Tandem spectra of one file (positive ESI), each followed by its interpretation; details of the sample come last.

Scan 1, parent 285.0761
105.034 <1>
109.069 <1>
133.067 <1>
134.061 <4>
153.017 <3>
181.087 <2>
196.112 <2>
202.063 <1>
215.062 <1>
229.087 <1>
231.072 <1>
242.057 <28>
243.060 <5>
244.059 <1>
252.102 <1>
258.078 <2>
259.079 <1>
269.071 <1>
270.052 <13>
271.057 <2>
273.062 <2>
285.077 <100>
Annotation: Likely Acacetin, COc1ccc(-c2cc(=O)c3c(O)cc(O)cc3o2)cc1 or a close isomer (C16H12O5, [M+H]+). Likely class: Flavonoids. Elutes at 5.2 min.
Peak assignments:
  153.017: C7H5O4+
  242.057: C14H10O4+•
  270.052: C15H10O5+•
  285.077: precursor
Candidates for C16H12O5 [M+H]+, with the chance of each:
  Acacetin, COc1ccc(-c2cc(=O)c3c(O)cc(O)cc3o2)cc1: 25%
  Genkwanin, COc1cc(O)c2c(=O)cc(-c3ccc(O)cc3)oc2c1: 9%
  2-(3,4-dihydroxyphenyl)-7-methoxychromen-4-one, COc1ccc2c(=O)cc(-c3ccc(O)c(O)c3)oc2c1: 3%
  none of these: 63%

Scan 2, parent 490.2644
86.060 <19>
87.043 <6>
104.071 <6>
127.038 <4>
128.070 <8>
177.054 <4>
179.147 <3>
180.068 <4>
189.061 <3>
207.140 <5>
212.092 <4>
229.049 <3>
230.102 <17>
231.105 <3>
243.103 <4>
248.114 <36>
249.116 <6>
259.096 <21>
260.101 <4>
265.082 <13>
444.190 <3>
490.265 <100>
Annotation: By mass alone: 87.043 C4H7O2+, 86.060 C4H8NO+. Formula: undetermined. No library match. Elutes at 2.0 min.

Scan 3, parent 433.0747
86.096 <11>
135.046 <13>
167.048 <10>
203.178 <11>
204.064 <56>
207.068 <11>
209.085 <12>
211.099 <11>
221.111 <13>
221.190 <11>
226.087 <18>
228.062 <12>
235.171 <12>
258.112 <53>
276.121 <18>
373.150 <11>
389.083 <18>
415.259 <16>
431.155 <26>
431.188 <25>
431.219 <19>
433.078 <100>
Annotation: Neutral losses: CO2 to 389.083. By mass alone: 86.096 C5H12N+. Often a marker: 86.096 (leucine or isoleucine immonium); isomers are possible. Formula: undetermined. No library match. Elutes at 1.9 min.

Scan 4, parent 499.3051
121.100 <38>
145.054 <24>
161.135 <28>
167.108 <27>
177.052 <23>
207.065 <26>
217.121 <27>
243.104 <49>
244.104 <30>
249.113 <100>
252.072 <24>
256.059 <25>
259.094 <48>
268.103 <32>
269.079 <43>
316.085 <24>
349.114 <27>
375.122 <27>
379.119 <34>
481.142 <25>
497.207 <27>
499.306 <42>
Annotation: Best ion formula, uncertain: C30H43O6+. This scan alone may not settle the call. Some main peaks are unassigned, so the spectrum may be mixed. Elutes at 3.5 min.

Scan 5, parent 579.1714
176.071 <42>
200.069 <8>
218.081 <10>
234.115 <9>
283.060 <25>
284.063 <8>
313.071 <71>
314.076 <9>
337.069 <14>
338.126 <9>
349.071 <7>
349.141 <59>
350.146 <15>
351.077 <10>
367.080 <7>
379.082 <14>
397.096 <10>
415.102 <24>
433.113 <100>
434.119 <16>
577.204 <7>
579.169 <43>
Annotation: Likely Vitexin-2''-O-rhamnoside, CC1OC(OC2C(c3c(O)cc(O)c4c(=O)cc(-c5ccc(O)cc5)oc34)OC(CO)C(O)C2O)C(O)C(O)C1O or a close isomer (C27H30O14, [M+H]+). Likely class: Flavonoids. Elutes at 1.7 min.
Peak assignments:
  283.060: C16H11O5+
  313.071: C17H13O6+
  337.069: C19H13O6+
  351.077: C9H19O14+
  367.080: C20H15O7+
  397.096: C14H21O13+
  415.102: C21H19O9+
  433.113: C21H21O10+
  579.169: precursor
Candidates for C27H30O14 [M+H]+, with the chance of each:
  Vitexin-2''-O-rhamnoside, CC1OC(OC2C(c3c(O)cc(O)c4c(=O)cc(-c5ccc(O)cc5)oc34)OC(CO)C(O)C2O)C(O)C(O)C1O: 21%
  CC1OC(OC2C(c3cc(-c4cc(=O)c5c(O)cc(O)cc5o4)ccc3O)OC(CO)C(O)C2O)C(O)C(O)C1O: 5%
  isovitexin 2''-O-rhamnoside, CC1OC(OC2C(c3c(O)cc4oc(-c5ccc(O)cc5)cc(=O)c4c3O)OC(CO)C(O)C2O)C(O)C(O)C1O: 3%
  none of these: 71%

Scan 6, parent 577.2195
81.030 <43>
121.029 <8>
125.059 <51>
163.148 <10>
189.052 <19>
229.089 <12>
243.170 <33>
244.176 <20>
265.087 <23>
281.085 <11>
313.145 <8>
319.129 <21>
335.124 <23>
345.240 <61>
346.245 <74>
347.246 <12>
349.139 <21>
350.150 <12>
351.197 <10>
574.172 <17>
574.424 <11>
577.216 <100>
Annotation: By mass alone: 163.148 C12H19+. Formula: undetermined. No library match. Elutes at 8.1 min.

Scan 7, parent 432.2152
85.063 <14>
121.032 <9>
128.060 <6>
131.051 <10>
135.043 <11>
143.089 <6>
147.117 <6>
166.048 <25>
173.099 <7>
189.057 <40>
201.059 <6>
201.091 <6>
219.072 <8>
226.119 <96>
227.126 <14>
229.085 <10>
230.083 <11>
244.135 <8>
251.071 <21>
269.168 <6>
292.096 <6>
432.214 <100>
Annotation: By mass alone: 147.117 C11H15+. Formula: undetermined. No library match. Elutes at 7.5 min.

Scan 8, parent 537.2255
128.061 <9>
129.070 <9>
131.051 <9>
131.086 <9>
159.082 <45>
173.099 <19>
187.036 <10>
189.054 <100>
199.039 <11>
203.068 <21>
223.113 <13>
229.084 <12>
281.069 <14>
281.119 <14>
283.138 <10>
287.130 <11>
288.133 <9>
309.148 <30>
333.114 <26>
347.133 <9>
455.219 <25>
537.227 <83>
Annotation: By mass alone: 131.086 C10H11+, 129.070 C10H9+. Formula: undetermined. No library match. Elutes at 9.0 min.

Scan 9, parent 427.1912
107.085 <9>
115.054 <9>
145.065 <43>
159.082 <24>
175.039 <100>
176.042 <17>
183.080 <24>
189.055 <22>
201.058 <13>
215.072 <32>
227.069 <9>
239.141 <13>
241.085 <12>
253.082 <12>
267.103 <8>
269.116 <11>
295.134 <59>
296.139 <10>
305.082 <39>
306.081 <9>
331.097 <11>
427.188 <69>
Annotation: By mass alone: 115.054 C9H7+, 107.085 C8H11+. Formula: undetermined. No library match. Elutes at 6.1 min.

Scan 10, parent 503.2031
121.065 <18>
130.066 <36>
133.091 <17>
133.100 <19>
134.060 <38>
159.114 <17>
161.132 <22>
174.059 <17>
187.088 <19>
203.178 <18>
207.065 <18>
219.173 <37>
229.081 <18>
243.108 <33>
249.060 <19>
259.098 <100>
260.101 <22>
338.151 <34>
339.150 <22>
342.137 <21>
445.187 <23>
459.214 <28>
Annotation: Neutral losses: CO2 to 459.214. By mass alone: 161.132 C12H17+, 121.065 C8H9O+. Formula: undetermined. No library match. Elutes at 3.3 min.

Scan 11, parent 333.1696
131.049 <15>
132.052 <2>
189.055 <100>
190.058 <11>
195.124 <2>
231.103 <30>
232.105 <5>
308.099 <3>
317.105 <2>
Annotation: Best ion formula, uncertain: C19H25O5+. Another ion of the same compound would help confirm this. Elutes at 6.9 min.
Peak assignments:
  131.049: C9H7O+
  189.055: C11H9O3+

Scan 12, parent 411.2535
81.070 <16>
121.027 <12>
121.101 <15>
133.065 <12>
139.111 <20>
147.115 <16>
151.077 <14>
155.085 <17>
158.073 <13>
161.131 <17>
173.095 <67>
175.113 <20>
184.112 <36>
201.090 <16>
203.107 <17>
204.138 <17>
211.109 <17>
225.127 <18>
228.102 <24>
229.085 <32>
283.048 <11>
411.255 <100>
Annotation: Best ion formula, uncertain: C26H35O4+. Elutes at 7.5 min.

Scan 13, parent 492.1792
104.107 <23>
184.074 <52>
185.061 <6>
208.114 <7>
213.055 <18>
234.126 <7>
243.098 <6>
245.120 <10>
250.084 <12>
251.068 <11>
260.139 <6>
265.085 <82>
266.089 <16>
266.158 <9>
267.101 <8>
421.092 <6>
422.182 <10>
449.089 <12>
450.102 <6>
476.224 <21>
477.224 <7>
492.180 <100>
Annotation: By mass alone: 104.107 C5H14NO+. Often a marker: 104.107 (choline); isomers are possible. Formula: undetermined. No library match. Elutes at 7.2 min.

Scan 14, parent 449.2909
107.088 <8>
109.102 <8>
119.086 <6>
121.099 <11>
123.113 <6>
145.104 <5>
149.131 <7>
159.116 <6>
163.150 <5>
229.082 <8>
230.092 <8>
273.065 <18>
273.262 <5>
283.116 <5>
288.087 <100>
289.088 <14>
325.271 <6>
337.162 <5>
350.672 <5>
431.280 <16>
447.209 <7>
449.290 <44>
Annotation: Best ion formula, uncertain: C26H41O6+. This scan alone may not settle the call. Some main peaks are unassigned, so the spectrum may be mixed. Elutes at 8.4 min.

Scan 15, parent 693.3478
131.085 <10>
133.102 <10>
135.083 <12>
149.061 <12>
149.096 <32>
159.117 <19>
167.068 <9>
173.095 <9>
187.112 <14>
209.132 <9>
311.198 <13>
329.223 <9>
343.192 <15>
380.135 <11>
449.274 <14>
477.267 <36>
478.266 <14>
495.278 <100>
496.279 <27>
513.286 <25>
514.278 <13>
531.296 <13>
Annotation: Best ion formula, uncertain: C36H53O13+. Elutes at 4.0 min.
Peak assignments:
  131.085: C10H11+
  149.096: C10H13O+
  159.117: C12H15+
  187.112: C13H15O+
  209.132: C16H17+
  343.192: C21H27O4+
  449.274: C22H41O9+
  477.267: C23H41O10+
  495.278: C23H43O11+
  513.286: C30H41O7+
  514.278: C26H42O10+•
  531.296: C30H43O8+

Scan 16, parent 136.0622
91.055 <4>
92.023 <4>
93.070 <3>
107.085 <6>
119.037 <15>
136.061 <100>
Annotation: Ion formula C5H6N5+; adduct and structure open. Elutes at 0.6 min.

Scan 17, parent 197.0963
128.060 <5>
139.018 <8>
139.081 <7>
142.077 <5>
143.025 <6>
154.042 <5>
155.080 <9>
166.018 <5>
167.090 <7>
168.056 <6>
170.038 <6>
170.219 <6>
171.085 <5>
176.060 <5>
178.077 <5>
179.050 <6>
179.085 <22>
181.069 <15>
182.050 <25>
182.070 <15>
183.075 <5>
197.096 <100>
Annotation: Best ion formula, uncertain: C14H13O+. Elutes at 2.7 min.

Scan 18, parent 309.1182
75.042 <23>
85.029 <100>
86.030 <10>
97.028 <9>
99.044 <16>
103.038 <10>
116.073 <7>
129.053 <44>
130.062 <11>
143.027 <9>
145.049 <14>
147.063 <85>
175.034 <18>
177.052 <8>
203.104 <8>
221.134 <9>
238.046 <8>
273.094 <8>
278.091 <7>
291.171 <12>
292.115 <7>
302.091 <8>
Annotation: Ion formula C12H21O9+; adduct and structure open. Some main peaks are unassigned, so the spectrum may be mixed. Elutes at 2.7 min.

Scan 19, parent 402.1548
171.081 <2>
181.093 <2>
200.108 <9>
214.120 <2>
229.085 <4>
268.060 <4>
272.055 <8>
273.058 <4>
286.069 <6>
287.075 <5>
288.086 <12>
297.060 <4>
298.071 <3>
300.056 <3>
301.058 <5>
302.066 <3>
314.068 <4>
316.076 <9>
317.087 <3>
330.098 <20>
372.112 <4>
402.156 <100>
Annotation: Best ion formula, uncertain: C21H24NO7+. Elutes at 4.4 min.
Peak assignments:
  171.081: C12H11O+
  229.085: C14H13O3+
  268.060: C15H10NO4+
  272.055: C14H10NO5+
  288.086: C15H14NO5+
  298.071: C16H12NO5+
  301.058: C15H11NO6+•
  302.066: C15H12NO6+
  330.098: C17H16NO6+
  402.156: precursor
Candidates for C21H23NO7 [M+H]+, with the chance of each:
  Margrapine A, COc1cc(O)c2c(=O)c3ccc(O)c(OC)c3n(C)c2c1C(O)C1OC1(C)C: 15%
  C=C(C)C(O)C(O)c1c(OC)cc(O)c2c(=O)c3ccc(O)c(OC)c3n(C)c12 (in silico): 3%
  none of these: 82%

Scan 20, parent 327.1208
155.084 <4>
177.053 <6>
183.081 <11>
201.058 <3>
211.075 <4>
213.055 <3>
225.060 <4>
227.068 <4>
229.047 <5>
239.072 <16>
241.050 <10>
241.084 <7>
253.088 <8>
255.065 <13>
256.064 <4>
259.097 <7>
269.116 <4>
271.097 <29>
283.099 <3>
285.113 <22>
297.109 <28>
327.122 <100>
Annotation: Reads as metal adduct ion. Elutes at 3.6 min.

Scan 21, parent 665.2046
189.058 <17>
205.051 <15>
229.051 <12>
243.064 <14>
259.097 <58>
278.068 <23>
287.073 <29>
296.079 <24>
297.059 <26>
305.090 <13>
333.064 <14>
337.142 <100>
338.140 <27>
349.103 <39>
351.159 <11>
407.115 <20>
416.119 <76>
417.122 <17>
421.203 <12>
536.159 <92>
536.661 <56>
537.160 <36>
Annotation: Neutral losses: C5H7NO3 to 536.159. Tentative formulas, best first: C26H37N2O18+ 0.12. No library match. Elutes at 6.1 min.

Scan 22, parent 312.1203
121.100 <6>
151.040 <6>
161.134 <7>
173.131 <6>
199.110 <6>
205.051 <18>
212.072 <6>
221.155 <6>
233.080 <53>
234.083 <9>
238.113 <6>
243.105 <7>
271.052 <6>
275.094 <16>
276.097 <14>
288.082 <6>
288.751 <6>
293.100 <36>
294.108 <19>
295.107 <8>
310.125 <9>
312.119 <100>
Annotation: Ion formula C16H19NNaO4+; adduct and structure open. Another ion of the same compound would help confirm this. Elutes at 3.5 min.

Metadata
Species: Citrus sinensis
Instrument: maXis 4G
Preparation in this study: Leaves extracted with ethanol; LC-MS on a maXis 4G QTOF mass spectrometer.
Extract: ethanol
Material: leaf
Method: maXis 4G LC-MS
Title: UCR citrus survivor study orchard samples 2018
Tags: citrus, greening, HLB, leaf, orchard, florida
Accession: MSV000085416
